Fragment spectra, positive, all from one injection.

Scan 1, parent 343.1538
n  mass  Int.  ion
1  105.035  0.25  C7H5O+
2  107.084  0.03
3  137.063  0.03
4  156.081  0.03
5  163.077  1.00  C10H11O2+
6  164.085  0.10
7  173.097  0.02
8  173.121  0.03
9  181.011  0.04
10  181.050  0.17  C9H9O4+
11  182.061  0.03
12  199.067  0.03
13  237.097  0.02
14  250.140  0.02
15  279.150  0.02
16  285.118  0.02
17  325.087  0.02
18  325.192  0.03
19  341.060  0.03
20  341.164  0.03
21  341.197  0.03
22  343.154  0.03  precursor
What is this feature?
[M+H]+ of C20H22O5; best candidate, uncertain: Di(propylene glycol) dibenzoate, CC(COCC(C)OC(=O)c1ccccc1)OC(=O)c1ccccc1. Class: Benzene and substituted derivatives. Elutes at 3.3 min.
Structure candidates for C20H22O5 [M+H]+, most likely first: Di(propylene glycol) dibenzoate, CC(COCC(C)OC(=O)c1ccccc1)OC(=O)c1ccccc1 0.54 | 2-(2-benzoyloxypropoxy)propyl benzoate, CC(COC(=O)c1ccccc1)OCC(C)OC(=O)c1ccccc1 0.08 | 3-(3-benzoyloxypropoxy)propyl benzoate, O=C(OCCCOCCCOC(=O)c1ccccc1)c1ccccc1 0.07 | not listed 0.31

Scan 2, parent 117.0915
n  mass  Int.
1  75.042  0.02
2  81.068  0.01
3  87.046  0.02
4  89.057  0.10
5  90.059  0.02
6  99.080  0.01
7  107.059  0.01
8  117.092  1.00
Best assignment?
Ion formula C6H13O2+; adduct and structure open. This scan alone may not settle the call. Elutes at 3.4 min.

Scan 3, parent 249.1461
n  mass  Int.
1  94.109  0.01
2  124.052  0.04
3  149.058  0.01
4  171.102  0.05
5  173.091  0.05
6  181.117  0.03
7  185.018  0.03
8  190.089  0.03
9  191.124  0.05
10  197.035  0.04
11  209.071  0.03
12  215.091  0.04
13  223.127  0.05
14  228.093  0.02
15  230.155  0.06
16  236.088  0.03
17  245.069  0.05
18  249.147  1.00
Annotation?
Tentative composition C15H21O3+. This scan alone may not settle the call. Elutes at 3.4 min.

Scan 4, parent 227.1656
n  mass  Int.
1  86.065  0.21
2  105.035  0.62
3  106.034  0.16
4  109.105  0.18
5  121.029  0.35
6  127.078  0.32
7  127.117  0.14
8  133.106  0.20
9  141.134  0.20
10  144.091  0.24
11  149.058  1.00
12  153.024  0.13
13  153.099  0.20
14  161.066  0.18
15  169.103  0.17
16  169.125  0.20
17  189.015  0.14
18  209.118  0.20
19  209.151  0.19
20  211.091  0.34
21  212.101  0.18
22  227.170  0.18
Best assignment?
Tentative composition C13H23O3+. This scan alone may not settle the call. Much of the strong signal is not assigned to this ion. Elutes at 3.4 min.

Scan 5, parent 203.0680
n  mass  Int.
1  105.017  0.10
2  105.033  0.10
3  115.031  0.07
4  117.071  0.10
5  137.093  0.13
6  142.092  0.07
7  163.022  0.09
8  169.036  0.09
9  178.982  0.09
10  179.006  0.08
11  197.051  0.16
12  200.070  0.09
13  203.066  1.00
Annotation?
Ion formula C10H12NaO3+; adduct and structure open. This ion alone may not settle the call. Elutes at 3.4 min.

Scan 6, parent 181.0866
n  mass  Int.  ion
1  89.057  0.04
2  91.049  0.07
3  104.921  0.05
4  105.009  0.12
5  105.034  1.00  C7H5O+ loss of C3H8O2
6  106.037  0.08
7  123.045  0.21  C7H7O2+ loss of C3H6O
8  124.027  0.04
9  159.973  0.06
10  163.074  0.21  C10H11O2+ loss of H2O
11  163.110  0.06
12  164.082  0.04
13  165.081  0.07
14  181.086  0.35  precursor
What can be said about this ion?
C10H13O3+; most likely C10H12O3 as [M+H]+. No structure assigned. Class: Benzene and substituted derivatives. This scan alone may not settle the call. Elutes at 3.4 min.
Structure candidates for C10H12O3 [M+H]+, most likely first: 3-hydroxypropyl benzoate, O=C(OCCCO)c1ccccc1 0.38 | 2-hydroxypropyl benzoate, CC(O)COC(=O)c1ccccc1 0.11 | 2-phenyl-1,3-dioxan-2-ol, OC1(c2ccccc2)OCCCO1 0.05 | not listed 0.46

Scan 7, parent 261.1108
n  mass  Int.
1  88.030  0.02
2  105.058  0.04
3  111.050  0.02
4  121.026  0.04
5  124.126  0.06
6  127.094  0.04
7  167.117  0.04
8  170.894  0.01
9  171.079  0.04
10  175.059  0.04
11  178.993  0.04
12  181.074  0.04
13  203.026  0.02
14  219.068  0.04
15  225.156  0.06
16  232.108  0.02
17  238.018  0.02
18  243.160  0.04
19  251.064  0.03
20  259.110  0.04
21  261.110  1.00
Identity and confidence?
Tentative composition C13H18NaO4+. This ion alone may not settle the call. Elutes at 3.4 min.

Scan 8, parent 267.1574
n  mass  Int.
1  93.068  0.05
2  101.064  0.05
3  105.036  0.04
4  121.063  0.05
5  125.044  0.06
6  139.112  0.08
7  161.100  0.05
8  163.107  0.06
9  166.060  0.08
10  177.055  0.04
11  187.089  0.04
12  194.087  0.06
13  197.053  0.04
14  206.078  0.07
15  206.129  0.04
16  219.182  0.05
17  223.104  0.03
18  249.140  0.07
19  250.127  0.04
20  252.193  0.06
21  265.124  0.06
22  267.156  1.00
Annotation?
Tentative composition C15H23O4+. This scan alone may not settle the call. Elutes at 3.4 min.

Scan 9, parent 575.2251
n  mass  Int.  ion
1  183.124  0.02
2  233.077  0.10  C11H14NaO4+
3  253.108  0.02
4  261.116  0.06
5  277.107  0.09
6  280.073  0.02
7  282.103  0.03
8  335.187  0.03
9  337.058  0.02
10  337.104  0.15
11  338.072  0.02
12  338.120  0.03
13  347.189  0.02
14  363.178  0.04
15  364.168  0.02
16  365.134  1.00  C20H22NaO5+
17  365.196  0.02
18  366.133  0.17
19  367.138  0.03
20  367.203  0.02
21  573.325  0.02
22  575.220  0.02  precursor
Which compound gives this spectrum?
C31H36NaO9+; most likely C31H36O9 as [M+Na]+. No structure assigned. This scan alone may not settle the call. Elutes at 3.4 min.

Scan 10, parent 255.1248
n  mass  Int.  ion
1  105.030  0.08
2  129.058  0.05
3  139.115  0.06
4  141.104  0.06
5  145.996  0.05
6  149.025  0.09
7  149.061  1.00  C9H9O2+
8  150.064  0.13
9  163.072  0.05
10  167.043  0.05
11  169.086  0.15  C9H13O3+ loss of C4H6O2
12  179.066  0.07
13  199.017  0.05
14  209.149  0.06
15  210.162  0.06
16  219.137  0.05
17  220.091  0.05
18  237.118  0.07
19  237.213  0.05
20  241.108  0.05  C12H17O5+ loss of CH2
21  245.063  0.05
22  249.062  0.08
Which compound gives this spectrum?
Tentative composition C13H19O5+. This scan alone may not settle the call. Elutes at 3.5 min.

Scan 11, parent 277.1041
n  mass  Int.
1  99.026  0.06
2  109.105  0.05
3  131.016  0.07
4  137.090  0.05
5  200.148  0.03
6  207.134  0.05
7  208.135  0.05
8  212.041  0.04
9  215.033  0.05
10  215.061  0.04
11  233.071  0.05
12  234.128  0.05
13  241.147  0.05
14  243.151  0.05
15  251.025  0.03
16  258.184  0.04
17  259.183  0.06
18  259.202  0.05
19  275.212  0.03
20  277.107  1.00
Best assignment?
Tentative composition C13H18NaO5+. This ion alone may not settle the call. Elutes at 3.5 min.

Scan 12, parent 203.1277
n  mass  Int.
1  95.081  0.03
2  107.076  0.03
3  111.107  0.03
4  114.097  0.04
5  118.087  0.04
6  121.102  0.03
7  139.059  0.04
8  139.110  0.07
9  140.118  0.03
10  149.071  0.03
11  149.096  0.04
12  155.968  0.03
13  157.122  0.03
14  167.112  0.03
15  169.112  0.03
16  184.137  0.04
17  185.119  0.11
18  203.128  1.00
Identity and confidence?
C10H19O4+; most likely C10H18O4 as [M+H]+. No structure assigned. Elutes at 3.5 min.

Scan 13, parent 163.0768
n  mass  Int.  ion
1  94.045  0.08
2  105.033  0.50  C7H5O+ loss of C3H6O
3  107.051  0.15  C7H7O+ loss of C3H4O
4  107.074  0.19
5  117.069  0.14  C9H9+ loss of CH2O2
6  121.089  0.11
7  163.076  1.00  precursor
What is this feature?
Tentative composition C10H11O2+. This scan alone may not settle the call. Elutes at 3.5 min.
Structure candidates, most likely first: Benzoylacetone, CC(=O)CC(=O)c1ccccc1 as [M+H]+ 0.12 | Allyl benzoate, C=CCOC(=O)c1ccccc1 as [M+H]+ 0.08 | 3-hydroxypropyl benzoate, O=C(OCCCO)c1ccccc1 as [M+H-H2O]+ 0.03 | not listed 0.77

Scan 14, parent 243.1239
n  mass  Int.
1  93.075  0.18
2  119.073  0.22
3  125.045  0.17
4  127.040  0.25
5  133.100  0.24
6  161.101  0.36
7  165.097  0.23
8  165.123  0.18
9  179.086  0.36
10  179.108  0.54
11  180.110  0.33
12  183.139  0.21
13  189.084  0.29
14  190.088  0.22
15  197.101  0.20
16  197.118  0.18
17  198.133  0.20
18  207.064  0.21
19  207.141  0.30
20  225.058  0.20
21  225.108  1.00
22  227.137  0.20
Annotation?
Tentative composition C12H19O5+. This scan alone may not settle the call. Much of the strong signal is not assigned to this ion. Elutes at 3.5 min.

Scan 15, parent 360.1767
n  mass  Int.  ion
1  147.047  0.10
2  157.101  0.11  C12H13+
3  162.062  0.10
4  163.077  1.00  C10H11O2+
5  164.083  0.13
6  165.074  0.12
7  167.094  0.11
8  168.062  0.10
9  177.129  0.10  C12H17O+
10  201.038  0.08
11  243.125  0.10
12  245.201  0.16
13  265.051  0.09
14  273.013  0.08
15  287.129  0.12  C17H19O4+ loss of C3H7NO
16  289.183  0.10  C18H25O3+ loss of C2HNO2
17  291.125  0.10  C16H19O5+ loss of C4H7N
18  297.204  0.10
19  300.093  0.10
20  326.212  0.14
21  341.186  0.15
22  358.204  0.09
What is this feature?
C20H26NO5+; most likely C20H25NO5 as [M+H]+. No structure assigned. This scan alone may not settle the call. Elutes at 3.5 min.

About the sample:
Organism: Homo sapiens
Instrument: maXis
Extract: 80% methanol
Treatment: decomposition of donor body outdoors
Material: skin swab
Method: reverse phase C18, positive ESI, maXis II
Clinical group: deceased
Title: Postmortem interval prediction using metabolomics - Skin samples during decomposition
